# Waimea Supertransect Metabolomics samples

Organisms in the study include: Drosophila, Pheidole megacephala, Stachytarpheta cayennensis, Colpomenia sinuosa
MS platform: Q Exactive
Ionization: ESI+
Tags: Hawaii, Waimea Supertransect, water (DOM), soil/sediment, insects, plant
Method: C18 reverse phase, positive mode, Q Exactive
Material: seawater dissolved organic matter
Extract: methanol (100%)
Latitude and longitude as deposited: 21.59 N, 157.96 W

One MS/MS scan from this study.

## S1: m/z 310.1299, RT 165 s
mz 206.0816 rel 40 ann C11H12NO3+ (C4H8O3 lost), mz 246.0891 rel 4, mz 246.1127 rel 31 ann C14H16NO3+ (CH2O2 + H2O lost), mz 248.1290 rel 7 ann C14H18NO3+ (CH2O3 lost), mz 250.1068 rel 30, mz 252.1229 rel 4 ann C13H18NO4+ (C2H2O2 lost), mz 264.1261 rel 5, mz 274.1076 rel 72 ann C15H16NO4+ (2 H2O lost), mz 292.0856 rel 7, mz 292.1181 rel 58 ann C15H18NO5+ (H2O lost), mz 292.1534 rel 5, mz 292.1899 rel 4, mz 293.1032 rel 6 ann C15H17O6+ (NH3 lost), mz 310.1292 rel 100 ann C15H20NO6+ precursor
Annotation: Tentative composition C15H20NO6+.
